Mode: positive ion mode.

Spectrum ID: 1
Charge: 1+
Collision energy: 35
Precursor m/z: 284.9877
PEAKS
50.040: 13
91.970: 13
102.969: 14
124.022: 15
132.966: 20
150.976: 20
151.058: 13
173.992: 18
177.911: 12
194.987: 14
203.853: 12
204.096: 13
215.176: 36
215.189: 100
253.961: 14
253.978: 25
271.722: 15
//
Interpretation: Likely inorganic or metal-containing ion. A better scan would help confirm this. Elutes at 12.9 min.

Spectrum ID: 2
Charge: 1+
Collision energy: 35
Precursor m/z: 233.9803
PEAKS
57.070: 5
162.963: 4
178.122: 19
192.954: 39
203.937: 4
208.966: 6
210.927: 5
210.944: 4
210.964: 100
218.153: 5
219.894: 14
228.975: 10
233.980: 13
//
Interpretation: Likely inorganic or metal-containing ion. Elutes at 13.0 min.

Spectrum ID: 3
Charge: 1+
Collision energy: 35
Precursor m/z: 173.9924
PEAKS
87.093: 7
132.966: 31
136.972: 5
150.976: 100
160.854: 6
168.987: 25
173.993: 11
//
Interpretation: Likely inorganic or metal-containing ion. Elutes at 13.0 min.

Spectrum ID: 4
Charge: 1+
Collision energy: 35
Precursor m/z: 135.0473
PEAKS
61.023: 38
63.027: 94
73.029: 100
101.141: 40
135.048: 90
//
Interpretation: C5H11O2S+; most likely C5H10O2S as [M+H]+. No structure assigned. Elutes at 13.0 min.
Structure candidates for C5H11O2S [M]+, most likely first: 1-formyloxyethyl(dimethyl)sulfanium, CC(OC=O)[S+](C)C: 14%; other: 86%
Peak assignments: 135.048 = C5H11O2S+ (precursor); 73.029 = C3H5O2+ (loss of C2H6S); 63.027 = C2H7S+ (loss of C3H4O2)

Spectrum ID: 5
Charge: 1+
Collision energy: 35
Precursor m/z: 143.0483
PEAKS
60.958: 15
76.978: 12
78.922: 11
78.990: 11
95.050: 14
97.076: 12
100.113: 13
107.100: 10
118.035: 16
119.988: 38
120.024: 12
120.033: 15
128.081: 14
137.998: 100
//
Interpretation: Small ions: 95.050 C6H7O+. No formula scored well. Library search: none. The spectrum may be mixed. Elutes at 13.0 min.

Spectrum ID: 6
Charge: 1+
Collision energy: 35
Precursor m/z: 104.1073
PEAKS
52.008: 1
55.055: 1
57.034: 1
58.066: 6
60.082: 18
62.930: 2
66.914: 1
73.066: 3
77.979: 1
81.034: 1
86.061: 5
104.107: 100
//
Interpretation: Tentatively Choline, C[N+](C)(C)CCO (C5H14NO, [M]+). Class: Organonitrogen compounds. The spectrum may be mixed. Elutes at 13.0 min.
Structure candidates for C5H14NO [M]+, most likely first: Choline, C[N+](C)(C)CCO: 53%; other: 47%
Peak assignments: 104.107 = C5H14NO+ (precursor); 73.066 = C4H9O+ (loss of CH5N); 60.082 = C3H10N+ (loss of C2H4O); 58.066 = C3H8N+ (loss of C2H6O); 57.034 = C3H5O+ (loss of C2H9N)

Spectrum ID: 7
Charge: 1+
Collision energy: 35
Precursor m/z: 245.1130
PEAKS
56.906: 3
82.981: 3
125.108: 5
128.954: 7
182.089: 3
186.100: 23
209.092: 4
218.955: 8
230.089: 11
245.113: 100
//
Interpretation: Ion formula probably C10H17N2O5+. Another ion of the same compound would help confirm this. Elutes at 13.0 min.

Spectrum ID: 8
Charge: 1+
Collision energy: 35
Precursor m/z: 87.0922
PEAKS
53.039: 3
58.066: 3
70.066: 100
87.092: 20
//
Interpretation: C4H11N2+; most likely C4H10N2 as [M+H]+. No structure assigned. Elutes at 13.0 min.
Structure candidates for C4H10N2 [M+H]+, most likely first: 2-methylprop-1-ene-1,1-diamine, CC(C)=C(N)N: 11%; 1-imino-2-methylpropan-2-amine, CC(C)(N)C=N: 4%; but-3-ene-1,1-diamine, C=CCC(N)N: 4%; 2-(methylideneamino)propan-2-amine, C=NC(C)(C)N: 4%; pyrrolidin-3-amine, NC1CCNC1: 3%; other: 74%
Peak assignments: 87.092 = C4H11N2+ (precursor); 70.066 = C4H8N+ (loss of NH3)

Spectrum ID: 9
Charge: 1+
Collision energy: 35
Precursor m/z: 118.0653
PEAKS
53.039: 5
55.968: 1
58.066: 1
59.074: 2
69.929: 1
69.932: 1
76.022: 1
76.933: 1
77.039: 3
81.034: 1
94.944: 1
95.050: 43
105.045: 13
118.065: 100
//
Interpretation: Ion formula probably C8H8N+. Elutes at 13.1 min.

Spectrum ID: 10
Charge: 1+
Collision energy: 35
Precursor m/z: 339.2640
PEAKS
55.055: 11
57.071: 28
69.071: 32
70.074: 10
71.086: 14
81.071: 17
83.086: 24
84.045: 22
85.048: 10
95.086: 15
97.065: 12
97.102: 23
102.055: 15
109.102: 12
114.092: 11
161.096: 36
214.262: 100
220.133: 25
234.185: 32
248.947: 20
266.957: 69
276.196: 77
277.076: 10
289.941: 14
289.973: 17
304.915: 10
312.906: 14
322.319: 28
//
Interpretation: Small ions: 161.096 C11H13O+, 114.092 C6H12NO+, 109.102 C8H13+, 102.055 C4H8NO2+, 97.102 C7H13+, 97.065 C6H9O+, 95.086 C7H11+, 84.045 C4H6NO+, 83.086 C6H11+, 81.071 C6H9+, 71.086 C5H11+, 69.071 C5H9+. No formula scored well. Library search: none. Elutes at 13.1 min.

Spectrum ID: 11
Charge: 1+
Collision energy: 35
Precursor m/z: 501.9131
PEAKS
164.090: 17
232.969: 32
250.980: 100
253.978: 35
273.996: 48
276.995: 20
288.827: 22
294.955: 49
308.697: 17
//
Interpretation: Likely inorganic or metal-containing ion. Elutes at 13.1 min.

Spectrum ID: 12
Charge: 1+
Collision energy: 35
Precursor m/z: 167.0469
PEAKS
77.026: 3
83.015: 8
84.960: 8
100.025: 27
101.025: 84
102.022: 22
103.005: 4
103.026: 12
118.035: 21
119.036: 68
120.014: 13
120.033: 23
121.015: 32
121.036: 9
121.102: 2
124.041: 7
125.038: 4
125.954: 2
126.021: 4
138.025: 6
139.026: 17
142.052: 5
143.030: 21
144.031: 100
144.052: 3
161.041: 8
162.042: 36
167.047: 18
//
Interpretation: No formula scored well. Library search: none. The spectrum may be mixed. Elutes at 13.1 min.

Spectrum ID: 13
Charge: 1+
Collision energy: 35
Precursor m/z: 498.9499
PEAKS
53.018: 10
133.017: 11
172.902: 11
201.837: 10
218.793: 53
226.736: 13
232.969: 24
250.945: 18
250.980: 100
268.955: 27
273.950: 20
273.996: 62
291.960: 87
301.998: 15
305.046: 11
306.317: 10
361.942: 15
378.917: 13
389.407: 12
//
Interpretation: Likely inorganic or metal-containing ion. Elutes at 13.1 min.

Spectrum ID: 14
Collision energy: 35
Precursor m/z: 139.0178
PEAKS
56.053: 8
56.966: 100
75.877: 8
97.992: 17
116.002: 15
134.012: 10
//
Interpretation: Likely calcium adduct ion: CaC4H7N2O+. A better scan would help confirm this. Elutes at 13.1 min.

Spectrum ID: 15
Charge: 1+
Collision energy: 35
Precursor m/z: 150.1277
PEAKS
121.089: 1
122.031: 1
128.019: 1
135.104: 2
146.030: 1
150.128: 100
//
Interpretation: The ion is C10H16N+. Elutes at 13.2 min.

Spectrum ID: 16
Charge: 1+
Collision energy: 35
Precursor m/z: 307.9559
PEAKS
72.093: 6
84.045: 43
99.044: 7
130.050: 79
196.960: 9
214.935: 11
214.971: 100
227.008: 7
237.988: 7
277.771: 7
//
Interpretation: Likely inorganic or metal-containing ion. Elutes at 13.2 min.

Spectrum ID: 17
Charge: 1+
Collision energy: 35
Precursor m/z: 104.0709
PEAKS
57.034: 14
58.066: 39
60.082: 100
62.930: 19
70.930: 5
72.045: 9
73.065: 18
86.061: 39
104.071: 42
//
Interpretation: [M+H]+ of C4H9NO2, probably 3-aminoisobutanoic acid, CC(CN)C(=O)O. Elutes at 13.2 min.
Structure candidates for C4H9NO2 [M+H]+, most likely first: 3-aminoisobutanoic acid, CC(CN)C(=O)O: 70%; other: 30%
Peak assignments: 104.071 = C4H10NO2+ (precursor); 86.061 = C4H8NO+ (loss of H2O); 72.045 = C3H6NO+ (loss of CH4O); 60.082 = C3H10N+ (loss of CO2); 58.066 = C3H8N+ (loss of CH2O2); 57.034 = C3H5O+ (loss of CH5NO)

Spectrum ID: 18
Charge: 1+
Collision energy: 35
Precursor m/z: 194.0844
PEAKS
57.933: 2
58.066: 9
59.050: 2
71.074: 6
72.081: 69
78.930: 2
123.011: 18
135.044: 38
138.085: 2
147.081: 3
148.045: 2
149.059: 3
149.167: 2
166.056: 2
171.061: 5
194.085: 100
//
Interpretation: Ion formula probably C7H16NO3S+. Elutes at 13.3 min.
Peak assignments: 194.085 = C7H16NO3S+ (precursor); 123.011 = C3H7O3S+ (loss of C4H9N); 72.081 = C4H10N+ (loss of C3H6O3S); 58.066 = C3H8N+ (loss of C4H8O3S)

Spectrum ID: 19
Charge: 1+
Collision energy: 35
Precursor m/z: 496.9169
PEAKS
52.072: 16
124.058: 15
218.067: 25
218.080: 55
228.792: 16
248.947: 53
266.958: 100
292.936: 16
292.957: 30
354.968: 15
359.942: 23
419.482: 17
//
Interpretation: Likely inorganic or metal-containing ion. Elutes at 13.3 min.

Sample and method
MS platform: Q Exactive
Sample metadata: treatment: 13C7,15N-labelled homarine; method: HILIC positive mode DDA; time: 0 hours; setting: Puget Sound seawater, 8 m depth, summer; dose: 90 nM; material: marine particulate matter on filter; latitude and longitude as deposited: 48.15 N, 123.01 W
Dataset: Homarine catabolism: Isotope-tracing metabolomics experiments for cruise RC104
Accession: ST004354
